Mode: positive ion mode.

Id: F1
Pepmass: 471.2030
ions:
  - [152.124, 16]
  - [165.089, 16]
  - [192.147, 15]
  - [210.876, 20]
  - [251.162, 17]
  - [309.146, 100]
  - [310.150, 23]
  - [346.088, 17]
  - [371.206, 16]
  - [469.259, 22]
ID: Best ion formula, uncertain: C26H31O8+. A better scan would help confirm this. Much of the strong signal is not assigned to this ion. Retention 4.0 min.

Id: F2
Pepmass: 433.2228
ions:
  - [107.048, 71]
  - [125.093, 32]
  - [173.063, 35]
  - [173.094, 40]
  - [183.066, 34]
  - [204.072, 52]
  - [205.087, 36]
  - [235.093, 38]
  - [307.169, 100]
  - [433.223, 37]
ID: Best ion formula, uncertain: C24H33O7+. A better scan would help confirm this. Retention 3.6 min.

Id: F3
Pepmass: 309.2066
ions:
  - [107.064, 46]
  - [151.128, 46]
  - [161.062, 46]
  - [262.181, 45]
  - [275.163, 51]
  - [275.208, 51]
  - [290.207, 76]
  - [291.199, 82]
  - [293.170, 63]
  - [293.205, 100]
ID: Best ion formula, uncertain: C18H29O4+. A better scan would help confirm this. Much of the strong signal is not assigned to this ion. Retention 3.7 min.

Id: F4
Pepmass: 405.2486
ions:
  - [97.101, 23, "C7H13+"]
  - [125.095, 22, "C8H13O+"]
  - [189.113, 38, "C9H17O4+"]
  - [217.142, 83, "C11H21O4+"]
  - [218.143, 17]
  - [227.129, 29, "C12H19O4+"]
  - [245.138, 100, "C12H21O5+"]
  - [369.225, 35, "C20H33O6+"]
  - [387.237, 93, "C20H35O7+"]
  - [388.240, 31]
ID: Best ion formula, uncertain: C20H37O8+. Retention 4.1 min.

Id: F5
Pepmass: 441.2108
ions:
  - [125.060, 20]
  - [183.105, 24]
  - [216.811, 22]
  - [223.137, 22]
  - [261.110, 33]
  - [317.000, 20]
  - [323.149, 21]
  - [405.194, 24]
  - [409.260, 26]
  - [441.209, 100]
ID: Best ion formula, uncertain: C20H34NaO9+. This ion alone may not settle the call. Retention 4.1 min.

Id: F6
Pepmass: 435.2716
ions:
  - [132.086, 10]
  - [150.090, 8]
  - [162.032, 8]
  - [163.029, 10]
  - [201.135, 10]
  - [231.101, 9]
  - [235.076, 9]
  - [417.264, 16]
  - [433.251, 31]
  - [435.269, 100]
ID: Precursor loses H2O to 417.264. Retention 4.2 min.

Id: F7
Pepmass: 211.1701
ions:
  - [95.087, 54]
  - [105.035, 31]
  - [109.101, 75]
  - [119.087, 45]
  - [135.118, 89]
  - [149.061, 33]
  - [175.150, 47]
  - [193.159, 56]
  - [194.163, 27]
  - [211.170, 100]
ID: Likely formula C13H22O2 ([M+H]+, ion C13H23O2+). Retention 3.6 min.

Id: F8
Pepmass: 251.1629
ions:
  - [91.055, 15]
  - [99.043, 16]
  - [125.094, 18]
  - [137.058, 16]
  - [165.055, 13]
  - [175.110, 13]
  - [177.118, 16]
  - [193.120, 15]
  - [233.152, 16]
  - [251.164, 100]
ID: Best ion formula, uncertain: C15H23O3+. A better scan would help confirm this. Retention 4.0 min.

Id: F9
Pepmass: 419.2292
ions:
  - [181.048, 19, "C9H9O4+"]
  - [213.112, 55, "C11H17O4+"]
  - [214.114, 40]
  - [227.128, 42, "C12H19O4+"]
  - [231.122, 82, "C11H19O5+"]
  - [245.139, 100, "C12H21O5+"]
  - [286.129, 30]
  - [383.205, 32, "C20H31O7+"]
  - [401.219, 46, "C20H33O8+"]
  - [402.222, 18]
ID: Best ion formula, uncertain: C20H35O9+. Retention 4.1 min.

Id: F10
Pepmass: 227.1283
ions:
  - [95.084, 6, "C7H11+"]
  - [127.076, 5, "C7H11O2+"]
  - [135.117, 10, "C10H15+"]
  - [145.101, 14, "C11H13+"]
  - [163.110, 15, "C11H15O+"]
  - [181.121, 6, "C11H17O2+"]
  - [191.140, 6]
  - [209.114, 12]
  - [209.154, 7]
  - [227.128, 100, "precursor"]
ID: Best ion formula, uncertain: C12H19O4+. Retention 3.7 min.

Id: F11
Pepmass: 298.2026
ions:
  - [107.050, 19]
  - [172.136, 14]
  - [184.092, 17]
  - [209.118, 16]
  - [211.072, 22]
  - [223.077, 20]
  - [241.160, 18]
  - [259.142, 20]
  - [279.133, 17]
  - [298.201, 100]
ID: Best ion formula, uncertain: C16H28NO4+. A better scan would help confirm this. Much of the strong signal is not assigned to this ion. Retention 3.8 min.

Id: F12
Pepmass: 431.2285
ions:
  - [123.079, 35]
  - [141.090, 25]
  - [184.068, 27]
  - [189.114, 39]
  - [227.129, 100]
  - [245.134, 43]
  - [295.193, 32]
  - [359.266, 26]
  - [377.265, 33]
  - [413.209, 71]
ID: Best ion formula, uncertain: C21H35O9+. A better scan would help confirm this. Much of the strong signal is not assigned to this ion. Retention 4.1 min.

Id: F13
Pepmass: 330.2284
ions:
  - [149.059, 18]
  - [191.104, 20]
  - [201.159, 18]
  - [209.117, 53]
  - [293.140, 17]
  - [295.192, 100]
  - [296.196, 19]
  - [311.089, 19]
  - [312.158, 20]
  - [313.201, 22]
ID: Best ion formula, uncertain: C17H32NO5+. Much of the strong signal is not assigned to this ion. Retention 3.9 min.

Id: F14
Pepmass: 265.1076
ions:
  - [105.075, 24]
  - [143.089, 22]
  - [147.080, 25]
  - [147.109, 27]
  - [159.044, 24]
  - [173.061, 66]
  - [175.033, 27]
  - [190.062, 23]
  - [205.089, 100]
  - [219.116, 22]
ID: Best ion formula, uncertain: C14H17O5+. Much of the strong signal is not assigned to this ion. Retention 3.6 min.

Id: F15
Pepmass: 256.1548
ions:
  - [105.034, 28, "C7H5O+"]
  - [109.100, 5, "C8H13+"]
  - [135.044, 4, "C8H7O2+"]
  - [137.088, 4]
  - [163.076, 100, "C10H11O2+"]
  - [164.078, 25]
  - [183.070, 7]
  - [194.121, 4]
  - [239.129, 34, "C13H19O4+"]
  - [240.134, 9]
ID: Likely formula C13H18O4 ([M+NH4]+, ion C13H22NO4+). A better scan would help confirm this. Retention 4.0 min.

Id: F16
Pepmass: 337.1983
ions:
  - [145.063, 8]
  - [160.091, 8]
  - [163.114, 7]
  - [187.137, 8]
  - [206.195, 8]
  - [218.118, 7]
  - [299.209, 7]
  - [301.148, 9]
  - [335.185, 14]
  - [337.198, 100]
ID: Best ion formula, uncertain: C17H30NaO5+. This ion alone may not settle the call. Retention 3.7 min.

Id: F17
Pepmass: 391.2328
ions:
  - [121.070, 14]
  - [203.125, 24]
  - [227.128, 22, "C12H19O4+"]
  - [231.123, 31, "C11H19O5+"]
  - [245.137, 31, "C12H21O5+"]
  - [355.209, 26, "C19H31O6+"]
  - [373.223, 100, "C19H33O7+"]
  - [374.193, 24]
  - [374.222, 18]
  - [389.194, 15]
ID: Best ion formula, uncertain: C19H35O8+. Retention 3.9 min.

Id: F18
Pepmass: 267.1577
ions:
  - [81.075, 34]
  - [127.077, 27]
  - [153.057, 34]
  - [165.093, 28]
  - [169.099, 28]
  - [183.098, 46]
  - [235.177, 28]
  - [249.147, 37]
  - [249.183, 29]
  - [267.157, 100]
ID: Best ion formula, uncertain: C15H23O4+. A better scan would help confirm this. Much of the strong signal is not assigned to this ion. Retention 3.6 min.

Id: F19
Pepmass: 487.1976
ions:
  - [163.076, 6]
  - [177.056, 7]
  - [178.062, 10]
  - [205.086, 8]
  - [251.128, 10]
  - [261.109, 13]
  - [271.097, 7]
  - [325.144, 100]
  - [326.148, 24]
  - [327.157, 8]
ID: Precursor loses C6H10O5 to 325.144. Candidate ion formulas, none certain: C26H31O9+ (85% of fragment height). Retention 4.0 min.

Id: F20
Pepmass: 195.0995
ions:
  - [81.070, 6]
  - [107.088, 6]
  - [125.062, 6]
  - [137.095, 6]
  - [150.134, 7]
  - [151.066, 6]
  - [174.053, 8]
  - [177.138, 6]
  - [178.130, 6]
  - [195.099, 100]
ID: Best ion formula, uncertain: C9H16NaO3+. A better scan would help confirm this. Retention 3.7 min.

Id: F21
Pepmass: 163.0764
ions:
  - [81.034, 2]
  - [84.960, 2]
  - [88.918, 2]
  - [104.963, 2]
  - [105.034, 49, "C7H5O+"]
  - [105.081, 2]
  - [106.016, 2]
  - [106.037, 7]
  - [119.086, 2, "C9H11+"]
  - [163.076, 100, "precursor"]
ID: Ion formula C10H11O2+; adduct and structure open. A better scan would help confirm this. Retention 4.0 min.
Chance of each structure for C10H10O2 [M+H]+: Benzoylacetone, CC(=O)CC(=O)c1ccccc1 (0.37); Allyl benzoate, C=CCOC(=O)c1ccccc1 (0.16); something else (0.47)

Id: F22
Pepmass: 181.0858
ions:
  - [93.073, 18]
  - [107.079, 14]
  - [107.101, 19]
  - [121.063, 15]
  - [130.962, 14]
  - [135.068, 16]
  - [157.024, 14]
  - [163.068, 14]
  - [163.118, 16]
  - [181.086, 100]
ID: Best ion formula, uncertain: C10H13O3+. A better scan would help confirm this. Retention 3.8 min.

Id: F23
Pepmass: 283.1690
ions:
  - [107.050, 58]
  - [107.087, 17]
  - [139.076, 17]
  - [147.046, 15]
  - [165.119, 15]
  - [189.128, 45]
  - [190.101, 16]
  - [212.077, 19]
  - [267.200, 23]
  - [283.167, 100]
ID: Best ion formula, uncertain: C19H23O2+. Much of the strong signal is not assigned to this ion. Retention 3.6 min.

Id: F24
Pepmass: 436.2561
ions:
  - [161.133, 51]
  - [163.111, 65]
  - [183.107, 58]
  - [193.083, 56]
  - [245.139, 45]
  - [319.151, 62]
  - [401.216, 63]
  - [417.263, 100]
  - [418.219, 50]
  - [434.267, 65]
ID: Best ion formula, uncertain: C20H38NO9+. A better scan would help confirm this. Retention 4.1 min.

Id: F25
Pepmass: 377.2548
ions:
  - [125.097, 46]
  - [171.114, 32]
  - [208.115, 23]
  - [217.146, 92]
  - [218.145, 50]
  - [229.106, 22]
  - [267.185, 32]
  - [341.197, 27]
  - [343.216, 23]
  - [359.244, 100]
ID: Best ion formula, uncertain: C19H37O7+. A better scan would help confirm this. Much of the strong signal is not assigned to this ion. Retention 4.0 min.

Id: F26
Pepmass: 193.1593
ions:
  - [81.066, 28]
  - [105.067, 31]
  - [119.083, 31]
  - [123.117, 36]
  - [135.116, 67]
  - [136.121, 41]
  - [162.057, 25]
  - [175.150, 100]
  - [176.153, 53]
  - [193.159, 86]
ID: Best ion formula, uncertain: C13H21O+. Much of the strong signal is not assigned to this ion. Retention 3.9 min.

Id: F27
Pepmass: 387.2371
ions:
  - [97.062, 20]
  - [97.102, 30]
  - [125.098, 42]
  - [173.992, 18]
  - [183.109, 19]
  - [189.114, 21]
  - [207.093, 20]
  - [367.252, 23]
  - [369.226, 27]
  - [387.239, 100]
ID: Ion formula C20H35O7+; adduct and structure open. This ion alone may not settle the call. Much of the strong signal is not assigned to this ion. Retention 4.2 min.

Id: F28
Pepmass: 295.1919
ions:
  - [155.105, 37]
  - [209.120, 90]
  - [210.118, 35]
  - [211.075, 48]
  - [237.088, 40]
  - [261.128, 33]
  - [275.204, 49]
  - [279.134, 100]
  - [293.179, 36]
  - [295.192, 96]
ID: Best ion formula, uncertain: C17H27O4+. A better scan would help confirm this. Much of the strong signal is not assigned to this ion. Retention 3.8 min.

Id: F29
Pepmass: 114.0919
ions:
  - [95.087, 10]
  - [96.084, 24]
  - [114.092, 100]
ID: Best ion formula, uncertain: C6H12NO+. A better scan would help confirm this. Retention 3.9 min.

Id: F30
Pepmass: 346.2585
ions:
  - [111.079, 12, "C7H11O+"]
  - [119.089, 13]
  - [127.113, 21, "C8H15O+"]
  - [145.087, 13, "C7H13O3+"]
  - [155.110, 13]
  - [157.099, 16]
  - [293.189, 18]
  - [311.223, 100, "C18H31O4+"]
  - [312.228, 13]
  - [346.263, 13, "precursor"]
ID: Likely formula C18H32O5 ([M+NH4]+, ion C18H36NO5+). A better scan would help confirm this. Retention 3.9 min.

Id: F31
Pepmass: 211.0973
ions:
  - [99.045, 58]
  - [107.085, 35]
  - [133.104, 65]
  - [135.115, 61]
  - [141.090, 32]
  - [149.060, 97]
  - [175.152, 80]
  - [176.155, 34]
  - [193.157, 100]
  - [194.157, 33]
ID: Best ion formula, uncertain: C11H15O4+. A better scan would help confirm this. Much of the strong signal is not assigned to this ion. Retention 3.9 min.

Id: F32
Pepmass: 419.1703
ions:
  - [95.085, 35, "C7H11+"]
  - [167.071, 83, "C9H11O3+"]
  - [217.086, 54, "C13H13O3+"]
  - [235.101, 43]
  - [315.087, 59, "C17H15O6+"]
  - [330.111, 97]
  - [369.132, 100, "C21H21O6+"]
  - [383.150, 63, "C22H23O6+"]
  - [401.161, 54, "C22H25O7+"]
  - [417.236, 42]
ID: Tentatively syringaresinol, COc1cc(C2OCC3C(c4cc(OC)c(O)c(OC)c4)OCC23)cc(OC)c1O or a related isomer (C22H26O8, [M+H]+). Retention 3.8 min.
Chance of each structure for C22H26O8 [M+H]+: syringaresinol, COc1cc(C2OCC3C(c4cc(OC)c(O)c(OC)c4)OCC23)cc(OC)c1O (0.19); something else (0.81)

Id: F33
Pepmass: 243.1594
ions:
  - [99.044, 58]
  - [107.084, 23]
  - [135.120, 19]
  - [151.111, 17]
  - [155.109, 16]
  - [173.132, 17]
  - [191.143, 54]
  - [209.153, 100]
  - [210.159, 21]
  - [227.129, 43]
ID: Best ion formula, uncertain: C13H23O4+. Retention 3.7 min.

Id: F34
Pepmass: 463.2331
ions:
  - [107.048, 38, "C7H7O+"]
  - [171.081, 20, "C12H11O+"]
  - [187.114, 22, "C13H15O+"]
  - [283.122, 25]
  - [283.169, 85, "C19H23O2+"]
  - [307.169, 100]
  - [331.174, 20, "C16H27O7+"]
  - [349.180, 55, "C23H25O3+"]
  - [373.178, 24, "C25H25O3+"]
  - [409.201, 27, "C25H29O5+"]
ID: Likely formula C25H34O8 ([M+H]+, ion C25H35O8+). Retention 3.6 min.
Chance of each structure for C25H34O8 [M+H]+: OCC1OC(OC(CCCCc2ccc(O)cc2)CCc2ccc(O)cc2)C(O)C(O)C1O (0.10); something else (0.90)

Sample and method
MS platform: maXis
Method: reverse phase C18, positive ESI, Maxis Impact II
Run type: blank
Title: Lululemon clothes study
Keywords: clothes, beauty
